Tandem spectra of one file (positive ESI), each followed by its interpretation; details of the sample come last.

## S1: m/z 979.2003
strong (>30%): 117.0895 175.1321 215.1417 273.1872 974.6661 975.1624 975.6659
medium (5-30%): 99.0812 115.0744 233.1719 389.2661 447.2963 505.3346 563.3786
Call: Fragments with one fitting formula: 99.0812 C6H11O+. RT = 600 s

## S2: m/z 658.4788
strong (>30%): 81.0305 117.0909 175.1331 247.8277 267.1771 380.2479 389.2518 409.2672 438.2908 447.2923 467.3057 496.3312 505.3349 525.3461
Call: Fragments with one fitting formula: 117.0909 C6H13O2+. RT = 602 s

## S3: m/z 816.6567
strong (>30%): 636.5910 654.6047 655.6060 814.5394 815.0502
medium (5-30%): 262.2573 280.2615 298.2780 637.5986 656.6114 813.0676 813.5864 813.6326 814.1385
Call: The ion is C46H90NO10+. This scan alone may not settle the call. RT = 592 s

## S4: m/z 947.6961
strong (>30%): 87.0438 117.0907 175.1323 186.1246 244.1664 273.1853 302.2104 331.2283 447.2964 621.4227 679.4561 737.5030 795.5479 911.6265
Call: Fragments with one fitting formula: 87.0438 C4H7O2+. RT = 591 s

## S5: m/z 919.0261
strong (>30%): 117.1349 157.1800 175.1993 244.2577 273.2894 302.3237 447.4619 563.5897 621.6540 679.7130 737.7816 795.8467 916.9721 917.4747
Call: Unassigned. RT = 576 s

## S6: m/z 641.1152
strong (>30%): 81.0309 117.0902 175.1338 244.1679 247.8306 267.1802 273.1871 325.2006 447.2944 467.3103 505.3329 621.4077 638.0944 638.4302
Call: Ion formula probably C30H25O16+. This scan alone may not settle the call. Some main peaks are unassigned, so the spectrum may be mixed. RT = 585 s

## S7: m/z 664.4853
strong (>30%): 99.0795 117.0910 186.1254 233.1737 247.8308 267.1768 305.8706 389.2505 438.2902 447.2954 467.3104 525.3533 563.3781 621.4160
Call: Fragments with one fitting formula: 117.0910 C6H13O2+. RT = 600 s

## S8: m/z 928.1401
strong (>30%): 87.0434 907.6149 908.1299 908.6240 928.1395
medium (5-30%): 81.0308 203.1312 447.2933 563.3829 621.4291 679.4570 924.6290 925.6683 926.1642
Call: Neutral losses: HF to 908.1299. Fragments with one fitting formula: 87.0434 C4H7O2+. RT = 582 s

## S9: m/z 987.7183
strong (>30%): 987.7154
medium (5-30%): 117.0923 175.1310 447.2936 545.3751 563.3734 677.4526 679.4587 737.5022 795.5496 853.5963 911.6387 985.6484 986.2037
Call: Unknown. RT = 596 s

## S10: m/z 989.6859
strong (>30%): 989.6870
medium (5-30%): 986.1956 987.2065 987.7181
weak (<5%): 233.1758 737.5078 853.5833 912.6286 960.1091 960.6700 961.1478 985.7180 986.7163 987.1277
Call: Unknown. RT = 594 s

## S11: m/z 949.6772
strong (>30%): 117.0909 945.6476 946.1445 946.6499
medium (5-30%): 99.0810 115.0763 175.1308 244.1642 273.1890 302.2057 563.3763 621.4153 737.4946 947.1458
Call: Fragments with one fitting formula: 99.0810 C6H11O+. RT = 585 s

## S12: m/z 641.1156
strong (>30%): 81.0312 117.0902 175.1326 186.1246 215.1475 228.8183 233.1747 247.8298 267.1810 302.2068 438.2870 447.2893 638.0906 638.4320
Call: Ion formula probably C30H25O16+. This scan alone may not settle the call. Some main peaks are unassigned, so the spectrum may be mixed. RT = 586 s

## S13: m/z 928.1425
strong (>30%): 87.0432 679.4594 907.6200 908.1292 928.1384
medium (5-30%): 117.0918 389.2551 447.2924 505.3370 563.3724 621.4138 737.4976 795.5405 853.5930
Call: Fragments with one fitting formula: 117.0918 C6H13O2+, 87.0432 C4H7O2+. RT = 581 s

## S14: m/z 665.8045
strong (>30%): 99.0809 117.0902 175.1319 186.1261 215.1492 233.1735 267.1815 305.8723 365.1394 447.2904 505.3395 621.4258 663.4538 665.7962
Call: Likely inorganic or metal-containing ion. This scan alone may not settle the call. RT = 597 s

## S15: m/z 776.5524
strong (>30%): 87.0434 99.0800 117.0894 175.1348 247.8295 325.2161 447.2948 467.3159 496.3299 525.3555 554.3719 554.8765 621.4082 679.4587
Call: Fragments with one fitting formula: 87.0434 C4H7O2+. RT = 590 s

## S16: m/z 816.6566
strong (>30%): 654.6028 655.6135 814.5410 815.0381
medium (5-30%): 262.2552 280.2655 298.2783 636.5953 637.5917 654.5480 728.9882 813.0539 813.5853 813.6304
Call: The ion is C46H90NO10+. This scan alone may not settle the call. RT = 592 s

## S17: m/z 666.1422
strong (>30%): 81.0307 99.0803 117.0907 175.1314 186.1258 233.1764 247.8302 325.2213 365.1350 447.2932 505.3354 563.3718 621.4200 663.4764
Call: Likely inorganic or metal-containing ion. This scan alone may not settle the call. RT = 596 s

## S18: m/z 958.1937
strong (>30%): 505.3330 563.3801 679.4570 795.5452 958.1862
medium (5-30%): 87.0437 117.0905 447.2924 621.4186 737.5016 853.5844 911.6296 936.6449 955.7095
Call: Fragments with one fitting formula: 87.0437 C4H7O2+. RT = 591 s

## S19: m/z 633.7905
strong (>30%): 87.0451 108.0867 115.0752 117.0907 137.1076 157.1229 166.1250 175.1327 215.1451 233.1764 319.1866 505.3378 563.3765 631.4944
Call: Fragments with one fitting formula: 157.1229 C9H17O2+, 137.1076 C8H13N2+. RT = 587 s

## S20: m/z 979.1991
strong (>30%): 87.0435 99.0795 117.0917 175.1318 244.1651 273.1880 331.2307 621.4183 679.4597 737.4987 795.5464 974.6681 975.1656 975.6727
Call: Fragments with one fitting formula: 117.0917 C6H13O2+, 87.0435 C4H7O2+. RT = 601 s

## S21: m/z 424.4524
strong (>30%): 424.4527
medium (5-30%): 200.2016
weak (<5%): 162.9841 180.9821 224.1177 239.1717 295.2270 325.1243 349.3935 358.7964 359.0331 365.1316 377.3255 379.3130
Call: Ion formula probably C28H58NO+. This scan alone may not settle the call. RT = 597 s

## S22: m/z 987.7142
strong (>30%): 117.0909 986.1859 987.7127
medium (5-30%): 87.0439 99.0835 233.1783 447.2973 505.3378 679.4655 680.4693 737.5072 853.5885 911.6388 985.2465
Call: Fragments with one fitting formula: 117.0909 C6H13O2+, 87.0439 C4H7O2+. RT = 597 s

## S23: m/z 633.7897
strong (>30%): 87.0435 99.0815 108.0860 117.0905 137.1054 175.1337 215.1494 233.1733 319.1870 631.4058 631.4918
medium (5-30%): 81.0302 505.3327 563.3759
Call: Fragments with one fitting formula: 87.0435 C4H7O2+. RT = 588 s

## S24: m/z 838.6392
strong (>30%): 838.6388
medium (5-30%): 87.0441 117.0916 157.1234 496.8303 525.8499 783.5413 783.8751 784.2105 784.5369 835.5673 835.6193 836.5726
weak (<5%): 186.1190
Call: Ion formula probably C46H89NNaO10+. Another ion of the same compound would help confirm this. RT = 593 s

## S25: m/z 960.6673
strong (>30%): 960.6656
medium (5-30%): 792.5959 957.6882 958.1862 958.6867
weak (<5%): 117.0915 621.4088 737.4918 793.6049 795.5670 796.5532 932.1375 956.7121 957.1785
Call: Fragments with one fitting formula: 117.0915 C6H13O2+. RT = 581 s

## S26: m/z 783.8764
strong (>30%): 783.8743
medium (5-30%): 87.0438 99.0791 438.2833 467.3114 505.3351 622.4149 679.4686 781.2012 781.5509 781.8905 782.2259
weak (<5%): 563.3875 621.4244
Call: Fragments with one fitting formula: 87.0438 C4H7O2+. RT = 583 s

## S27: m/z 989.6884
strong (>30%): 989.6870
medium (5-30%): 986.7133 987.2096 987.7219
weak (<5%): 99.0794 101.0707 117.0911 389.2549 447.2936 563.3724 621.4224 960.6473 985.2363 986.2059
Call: Fragments with one fitting formula: 117.0911 C6H13O2+, 101.0707 C4H9N2O+. RT = 595 s

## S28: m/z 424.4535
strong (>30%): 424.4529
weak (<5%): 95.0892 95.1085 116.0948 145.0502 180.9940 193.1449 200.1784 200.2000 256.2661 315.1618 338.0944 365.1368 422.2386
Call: Ion formula probably C28H58NO+. This scan alone may not settle the call. RT = 596 s

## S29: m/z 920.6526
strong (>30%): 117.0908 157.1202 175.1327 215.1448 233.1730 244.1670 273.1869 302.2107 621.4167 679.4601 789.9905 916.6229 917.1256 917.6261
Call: No annotation. RT = 570 s

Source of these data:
Source: Homo sapiens
Acquired on: maXis
Study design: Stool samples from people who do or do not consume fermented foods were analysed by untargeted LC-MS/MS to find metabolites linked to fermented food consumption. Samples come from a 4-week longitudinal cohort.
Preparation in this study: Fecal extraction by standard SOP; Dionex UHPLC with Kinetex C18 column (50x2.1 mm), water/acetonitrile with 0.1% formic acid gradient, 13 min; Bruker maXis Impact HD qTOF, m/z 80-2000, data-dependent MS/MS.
Material: feces
Project: Danone fermentation study
